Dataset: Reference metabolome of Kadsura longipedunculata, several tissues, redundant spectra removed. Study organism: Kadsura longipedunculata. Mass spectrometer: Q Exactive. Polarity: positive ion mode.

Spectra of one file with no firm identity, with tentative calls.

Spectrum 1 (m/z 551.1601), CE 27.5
55.019, 375 [C3H3O+] | 85.029, 237 [C4H5O2+] | 117.034, 150 [C8H5O+] | 121.028, 164 [C7H5O2+] | 135.044, 188 [C8H7O2+]
144.080, 490 | 145.028, 219 [C9H5O2+] | 147.044, 275 [C9H7O2+] | 163.039, 1000 [C9H7O3+] | 175.039, 249 [C10H7O3+]
177.055, 197 [C10H9O3+] | 189.054, 181 [C11H9O3+] | 193.049, 249 [C10H9O4+] | 205.049, 289 [C11H9O4+] | 217.049, 597 [C12H9O4+]
229.050, 319 [C13H9O4+] | 231.066, 147 | 235.059, 402 [C12H11O5+] | 247.059, 383 [C13H11O5+] | 259.060, 512 [C14H11O5+]
271.061, 424 [C15H11O5+] | 275.054, 187 | 299.055, 205 [C16H11O6+] | 301.070, 264 [C16H13O6+] | 313.070, 170
317.065, 222 | 319.079, 142 | 325.070, 220 | 335.076, 183 | 347.075, 239
359.075, 184 | 371.074, 167 | 383.099, 333 | 413.090, 219 | 419.095, 166
449.107, 207 [C21H21O11+]
Annotation: Tentative composition C22H31O16+.

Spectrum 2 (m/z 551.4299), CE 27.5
55.055, 152 [C4H7+] | 57.034, 71 [C3H5O+] | 57.071, 360 [C4H9+] | 67.055, 295 [C5H7+] | 69.034, 38 [C4H5O+]
69.071, 123 [C5H9+] | 71.086, 293 [C5H11+] | 79.055, 116 [C6H7+] | 81.034, 408 [C5H5O+] | 81.070, 310 [C6H9+]
83.050, 67 [C5H7O+] | 83.086, 246 [C6H11+] | 85.029, 210 [C4H5O2+] | 85.102, 154 [C6H13+] | 91.055, 152 [C7H7+]
93.070, 88 [C7H9+] | 95.050, 138 [C6H7O+] | 95.086, 258 [C7H11+] | 97.102, 107 [C7H13+] | 105.070, 139 [C8H9+]
107.086, 44 [C8H11+] | 109.102, 114 [C8H13+] | 111.081, 73 [C7H11O+] | 119.086, 113 [C9H11+] | 121.101, 57 [C9H13+]
123.117, 53 [C9H15+] | 129.070, 58 [C10H9+] | 131.085, 56 [C10H11+] | 133.101, 50 [C10H13+] | 147.117, 76 [C11H15+]
157.101, 87 [C12H13+] | 175.112, 110 [C12H15O+] | 193.122, 420 [C12H17O2+] | 211.133, 505 [C12H19O3+] | 267.269, 39 [C18H35O+]
551.430, 1000 [C33H59O6+ (precursor)]
Annotation: Tentative composition C33H59O6+.

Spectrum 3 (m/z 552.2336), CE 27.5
96.081, 37 | 110.097, 68 [C7H12N+] | 120.081, 43 [C8H10N+] | 136.076, 39 | 138.091, 74 [C8H12NO+]
166.086, 72 [C9H12NO2+] | 237.102, 76 [C15H13N2O+] | 239.118, 41 [C15H15N2O+] | 249.102, 55 [C16H13N2O+] | 251.080, 33
251.117, 52 [C16H15N2O+] | 253.097, 43 [C15H13N2O2+] | 263.117, 33 | 265.097, 87 [C16H13N2O2+] | 267.113, 54 [C16H15N2O2+]
278.104, 33 | 279.076, 33 | 279.112, 84 [C17H15N2O2+] | 283.108, 64 [C16H15N2O3+] | 289.097, 49 [C18H13N2O2+]
293.128, 41 [C18H17N2O2+] | 294.100, 60 | 295.108, 37 | 311.102, 66 [C17H15N2O4+] | 326.126, 48
327.134, 71 [C18H19N2O4+] | 335.102, 66 [C19H15N2O4+] | 339.134, 480 [C19H19N2O4+] | 354.121, 37 | 355.128, 136 [C19H19N2O5+]
367.129, 303 [C20H19N2O5+] | 488.181, 128 [C27H26N3O6+ (C2H8O2 lost)] | 492.213, 56 [C27H30N3O6+ (C2H4O2 lost)] | 520.208, 1000 [C28H30N3O7+ (CH4O lost)] | 521.209, 33
552.234, 62 [C29H34N3O8+ (precursor)]
Annotation: C29H34N3O8+; most likely C29H33N3O8 as [M+H]+. No structure assigned. Class: Tetrapyrroles and derivatives.

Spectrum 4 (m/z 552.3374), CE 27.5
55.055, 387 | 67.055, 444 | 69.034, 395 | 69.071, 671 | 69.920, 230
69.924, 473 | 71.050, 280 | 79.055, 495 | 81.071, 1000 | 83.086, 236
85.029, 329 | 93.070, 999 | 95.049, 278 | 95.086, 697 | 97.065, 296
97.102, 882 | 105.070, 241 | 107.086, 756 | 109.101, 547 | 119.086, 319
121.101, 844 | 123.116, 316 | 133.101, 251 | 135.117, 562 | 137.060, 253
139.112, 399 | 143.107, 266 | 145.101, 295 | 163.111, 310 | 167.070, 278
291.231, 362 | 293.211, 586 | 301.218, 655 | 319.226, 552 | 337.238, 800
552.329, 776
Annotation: Small ions: 167.070 C9H11O3+, 163.111 C11H15O+, 145.101 C11H13+, 143.107 C8H15O2+, 139.112 C9H15O+, 135.117 C10H15+, 133.101 C10H13+, 123.116 C9H15+, 121.101 C9H13+, 119.086 C9H11+, 109.101 C8H13+, 107.086 C8H11+, 105.070 C8H9+, 97.102 C7H13+, 97.065 C6H9O+, 95.086 C7H11+, 95.049 C6H7O+, 93.070 C7H9+, 85.029 C4H5O2+, 83.086 C6H11+, 79.055 C6H7+. Formula: undetermined. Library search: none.

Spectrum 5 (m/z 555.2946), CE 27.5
55.055, 526 [C4H7+] | 57.034, 252 [C3H5O+] | 67.055, 741 [C5H7+] | 69.071, 415 [C5H9+] | 79.055, 627 [C6H7+]
81.034, 267 [C5H5O+] | 81.070, 646 [C6H9+] | 83.050, 451 [C5H7O+] | 91.055, 598 [C7H7+] | 93.070, 733 [C7H9+]
95.049, 425 [C6H7O+] | 95.086, 1000 [C7H11+] | 105.070, 760 [C8H9+] | 107.086, 545 [C8H11+] | 109.065, 282 [C7H9O+]
111.044, 262 [C6H7O2+] | 117.070, 253 [C9H9+] | 119.086, 629 [C9H11+] | 121.101, 318 [C9H13+] | 129.070, 274 [C10H9+]
131.085, 449 [C10H11+] | 133.101, 477 [C10H13+] | 143.085, 511 [C11H11+] | 145.101, 688 [C11H13+] | 157.101, 449 [C12H13+]
159.081, 301 [C11H11O+] | 159.117, 467 [C12H15+] | 161.096, 277 [C11H13O+] | 169.101, 382 [C13H13+] | 171.116, 384 [C13H15+]
183.116, 273 [C14H15+] | 185.096, 300 [C13H13O+] | 187.111, 271 [C13H15O+] | 437.268, 290 [C28H37O4+] | 449.267, 280
459.251, 368
Annotation: C32H43O8+; most likely C32H42O8 as [M+H]+. No structure assigned.
Ranked candidates for C32H42O8 [M+H]+: 0.15 CC(=O)OC1CC(C(C)C2OC(=O)C(C)=CC2O)C2(C)CCC3=C(CCC4(O)C(=C3)C=CC(=O)OC4(C)C)C12C; 0.04 CC(=O)OC1CC(C(C)C2OC(=O)C(C)=CC2O)C2(C)CCC3=C(CCC4C(C)(C)OC(=O)C=CC45OC35)C12C (in silico); 0.81 none of these

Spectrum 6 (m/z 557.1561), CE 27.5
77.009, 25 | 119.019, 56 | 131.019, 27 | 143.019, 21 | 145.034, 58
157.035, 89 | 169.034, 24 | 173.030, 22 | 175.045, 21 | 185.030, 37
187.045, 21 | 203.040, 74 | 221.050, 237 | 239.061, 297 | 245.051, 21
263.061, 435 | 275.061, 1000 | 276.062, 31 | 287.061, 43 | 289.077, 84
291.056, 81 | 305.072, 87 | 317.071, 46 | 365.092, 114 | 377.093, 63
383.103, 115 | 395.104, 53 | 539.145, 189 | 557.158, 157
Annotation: Neutral losses: H2O to 539.145. Formula: undetermined. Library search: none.

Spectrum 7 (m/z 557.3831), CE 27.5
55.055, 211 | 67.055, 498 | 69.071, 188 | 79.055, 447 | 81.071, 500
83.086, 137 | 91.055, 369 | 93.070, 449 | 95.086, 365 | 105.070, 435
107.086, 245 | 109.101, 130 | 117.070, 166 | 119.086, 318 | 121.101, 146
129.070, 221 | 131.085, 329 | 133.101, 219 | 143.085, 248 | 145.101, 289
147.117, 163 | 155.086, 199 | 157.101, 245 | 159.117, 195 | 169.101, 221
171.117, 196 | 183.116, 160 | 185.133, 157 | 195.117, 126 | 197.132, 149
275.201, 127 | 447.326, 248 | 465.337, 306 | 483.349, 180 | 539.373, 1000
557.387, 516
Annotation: Neutral losses: H2O to 539.373. Small ions: 171.117 C13H15+, 169.101 C13H13+, 159.117 C12H15+, 157.101 C12H13+, 155.086 C12H11+, 147.117 C11H15+, 145.101 C11H13+, 143.085 C11H11+, 133.101 C10H13+, 131.085 C10H11+, 129.070 C10H9+, 121.101 C9H13+, 119.086 C9H11+, 117.070 C9H9+, 109.101 C8H13+, 107.086 C8H11+, 105.070 C8H9+, 95.086 C7H11+, 93.070 C7H9+, 91.055 C7H7+, 79.055 C6H7+. Commonly read as 91.055 (benzyl or tropylium), though other structures fit. Formula: undetermined. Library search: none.

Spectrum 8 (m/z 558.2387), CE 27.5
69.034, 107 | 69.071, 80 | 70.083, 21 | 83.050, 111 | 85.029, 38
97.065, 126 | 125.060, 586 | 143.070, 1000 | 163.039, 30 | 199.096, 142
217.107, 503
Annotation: Ranked ion formulas (unconfirmed): C22H40NO15+ (80% of fragment height). If C22H40NO15+: fragments: 217.107 C10H17O5+, 199.096 C10H15O4+, 143.070 C7H11O3+, 125.060 C7H9O2+, 97.065 C6H9O+, 83.050 C5H7O+, 69.071 C5H9+, 69.034 C4H5O+. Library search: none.

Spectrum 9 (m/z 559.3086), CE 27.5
131.049, 23 | 367.244, 20 | 397.256, 876 [C20H38NaO6+] | 398.259, 26 | 559.308, 1000 [C26H48NaO11+ (precursor)]
Annotation: Tentative composition C26H48NaO11+.

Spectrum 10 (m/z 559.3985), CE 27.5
53.039, 144 [C4H5+] | 55.055, 320 [C4H7+] | 57.034, 149 [C3H5O+] | 67.055, 851 [C5H7+] | 69.071, 227 [C5H9+]
71.050, 71 [C4H7O+] | 79.055, 967 [C6H7+] | 81.034, 94 [C5H5O+] | 81.070, 707 [C6H9+] | 83.050, 125 [C5H7O+]
83.086, 90 [C6H11+] | 91.055, 726 [C7H7+] | 93.070, 1000 [C7H9+] | 95.050, 269 [C6H7O+] | 95.086, 571 [C7H11+]
105.070, 495 [C8H9+] | 107.086, 356 [C8H11+] | 109.101, 181 [C8H13+] | 117.070, 181 [C9H9+] | 119.086, 277 [C9H11+]
121.101, 222 [C9H13+] | 129.070, 156 [C10H9+] | 131.086, 176 [C10H11+] | 133.101, 230 [C10H13+] | 135.117, 119 [C10H15+]
143.086, 161 [C11H11+] | 145.101, 165 [C11H13+] | 147.117, 469 [C11H15+] | 161.133, 135 [C12H17+] | 171.117, 292 [C13H15+]
207.138, 296 [C13H19O2+] | 261.222, 101 [C18H29O+] | 281.175, 549 [C16H25O4+] | 335.257, 483 [C21H35O3+] | 541.388, 685 [C34H53O5+ (H2O lost)]
559.399, 116 [C34H55O6+ (precursor)]
Annotation: Tentative composition C34H55O6+.

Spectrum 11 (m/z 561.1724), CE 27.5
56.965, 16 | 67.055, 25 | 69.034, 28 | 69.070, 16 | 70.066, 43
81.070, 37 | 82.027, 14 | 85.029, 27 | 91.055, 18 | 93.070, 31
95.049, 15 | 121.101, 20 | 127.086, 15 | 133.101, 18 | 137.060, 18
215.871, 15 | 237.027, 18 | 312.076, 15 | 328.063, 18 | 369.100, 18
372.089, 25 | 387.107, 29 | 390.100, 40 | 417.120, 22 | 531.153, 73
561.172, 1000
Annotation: Small ions: 137.060 C8H9O2+, 133.101 C10H13+, 127.086 C6H11N2O+, 121.101 C9H13+, 95.049 C6H7O+, 93.070 C7H9+, 91.055 C7H7+, 85.029 C4H5O2+, 81.070 C6H9+, 69.070 C5H9+, 69.034 C4H5O+. Commonly read as 91.055 (benzyl or tropylium), though other structures fit. Formula: undetermined. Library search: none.

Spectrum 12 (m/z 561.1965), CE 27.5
55.019, 140 [C3H3O+] | 69.034, 262 [C4H5O+] | 81.034, 211 [C5H5O+] | 85.029, 545 [C4H5O2+] | 87.008, 220 [C3H3O3+]
91.055, 160 [C7H7+] | 97.029, 167 [C5H5O2+] | 109.028, 109 [C6H5O2+] | 115.039, 214 [C5H7O3+] | 127.039, 181 [C6H7O3+]
137.060, 894 [C8H9O2+] | 151.039, 662 [C8H7O3+] | 151.075, 238 [C9H11O2+] | 161.060, 239 [C10H9O2+] | 163.075, 129 [C10H11O2+]
175.075, 343 [C11H11O2+] | 187.076, 145 [C12H11O2+] | 195.102, 122 [C11H15O3+] | 209.081, 1000 [C11H13O4+] | 238.105, 108
252.125, 154 | 253.129, 229 | 265.086, 210 [C17H13O3+] | 286.107, 125 | 291.102, 183 [C19H15O3+]
309.112, 503 [C19H17O4+] | 311.129, 165 [C19H19O4+] | 321.112, 139 [C20H17O4+] | 323.127, 132 [C20H19O4+] | 335.127, 152 [C21H19O4+]
341.139, 387 [C20H21O5+] | 353.141, 190 | 355.154, 123 [C21H23O5+] | 367.154, 185 [C22H23O5+] | 403.153, 148 [C25H23O5+]
421.164, 393 [C25H25O6+]
Annotation: C28H33O12+; most likely C28H32O12 as [M+H]+. No structure assigned.

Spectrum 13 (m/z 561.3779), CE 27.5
55.055, 506 [C4H7+] | 67.055, 834 [C5H7+] | 69.071, 258 [C5H9+] | 79.055, 540 [C6H7+] | 81.070, 790 [C6H9+]
83.050, 169 [C5H7O+] | 83.086, 277 [C6H11+] | 91.055, 388 [C7H7+] | 93.070, 552 [C7H9+] | 95.086, 545 [C7H11+]
97.102, 349 [C7H13+] | 105.070, 433 [C8H9+] | 107.086, 443 [C8H11+] | 109.101, 304 [C8H13+] | 117.070, 205 [C9H9+]
119.086, 361 [C9H11+] | 121.101, 217 [C9H13+] | 125.096, 297 [C8H13O+] | 131.085, 334 [C10H11+] | 133.101, 251 [C10H13+]
135.117, 228 [C10H15+] | 145.101, 393 [C11H13+] | 147.117, 215 [C11H15+] | 159.116, 182 [C12H15+] | 163.112, 164 [C11H15O+]
173.132, 149 [C13H17+] | 189.112, 169 [C9H17O4+] | 227.127, 399 [C12H19O4+] | 261.221, 136 [C18H29O+] | 283.153, 181 [C15H23O5+]
299.236, 185 | 451.320, 180 [C30H43O3+] | 469.332, 176 [C30H45O4+ (C3H8O3 lost)] | 525.356, 244 [C33H49O5+ (2 H2O lost)] | 543.367, 1000 [C33H51O6+ (H2O lost)]
561.377, 572 [C33H53O7+ (precursor)]
Annotation: C33H53O7+; most likely C33H52O7 as [M+H]+. No structure assigned.

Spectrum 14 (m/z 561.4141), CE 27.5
53.039, 55 [C4H5+] | 55.055, 250 [C4H7+] | 67.055, 825 [C5H7+] | 69.071, 221 [C5H9+] | 71.050, 534 [C4H7O+]
79.055, 677 [C6H7+] | 81.070, 1000 [C6H9+] | 83.050, 113 [C5H7O+] | 83.086, 108 [C6H11+] | 85.065, 80 [C5H9O+]
91.055, 636 [C7H7+] | 93.070, 670 [C7H9+] | 95.050, 95 [C6H7O+] | 95.086, 368 [C7H11+] | 97.065, 95 [C6H9O+]
105.070, 363 [C8H9+] | 107.086, 338 [C8H11+] | 109.101, 148 [C8H13+] | 117.070, 103 [C9H9+] | 119.085, 149 [C9H11+]
121.101, 235 [C9H13+] | 123.117, 170 [C9H15+] | 131.085, 151 [C10H11+] | 133.101, 308 [C10H13+] | 135.116, 141 [C10H15+]
145.101, 94 [C11H13+] | 147.117, 65 [C11H15+] | 149.132, 123 [C11H17+] | 151.111, 134 [C10H15O+] | 159.117, 122 [C12H15+]
161.132, 56 [C12H17+] | 173.133, 51 [C13H17+] | 183.138, 170 [C11H19O2+] | 517.388, 239 [C32H53O5+ (C2H4O lost)] | 529.388, 197 [C33H53O5+ (CH4O lost)]
561.415, 652 [C34H57O6+ (precursor)]
Annotation: Tentative composition C34H57O6+.

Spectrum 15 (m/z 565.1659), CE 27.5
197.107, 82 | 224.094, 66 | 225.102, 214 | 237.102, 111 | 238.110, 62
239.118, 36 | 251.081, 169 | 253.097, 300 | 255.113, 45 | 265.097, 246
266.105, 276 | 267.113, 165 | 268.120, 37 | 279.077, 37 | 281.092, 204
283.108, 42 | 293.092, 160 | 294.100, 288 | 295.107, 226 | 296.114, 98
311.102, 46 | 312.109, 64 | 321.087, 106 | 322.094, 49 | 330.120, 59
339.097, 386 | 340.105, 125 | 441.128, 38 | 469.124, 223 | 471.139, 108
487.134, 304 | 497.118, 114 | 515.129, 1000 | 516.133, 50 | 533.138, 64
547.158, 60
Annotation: Ranked ion formulas (unconfirmed): C25H29N2O13+ (100% of fragment height). Top candidate: [M+H]+ of C25H28N2O13. If C25H29N2O13+: fragment formulas: 547.158 C25H27N2O12+, 515.129 C24H23N2O11+, 497.118 C24H21N2O10+, 487.134 C23H23N2O10+, 471.139 C23H23N2O9+, 469.124 C23H21N2O9+, 339.097 C18H15N2O5+, 321.087 C18H13N2O4+, 311.102 C17H15N2O4+, 296.114 C14H18NO6+, 295.107 C17H15N2O3+, 293.092 C17H13N2O3+, 283.108 C16H15N2O3+, 281.092 C16H13N2O3+, 267.113 C16H15N2O2+, 265.097 C16H13N2O2+, 255.113 C15H15N2O2+, 253.097 C15H13N2O2+, 251.081 C15H11N2O2+, 237.102 C15H13N2O+, 225.102 C14H13N2O+, 197.107 C13H13N2+. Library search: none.

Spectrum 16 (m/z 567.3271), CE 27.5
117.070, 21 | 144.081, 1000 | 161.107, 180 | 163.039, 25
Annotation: Ranked ion formulas (unconfirmed): C29H47N2O9+ (100% of fragment height). If C29H47N2O9+: fragments: 161.107 C10H13N2+, 144.081 C10H10N+. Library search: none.
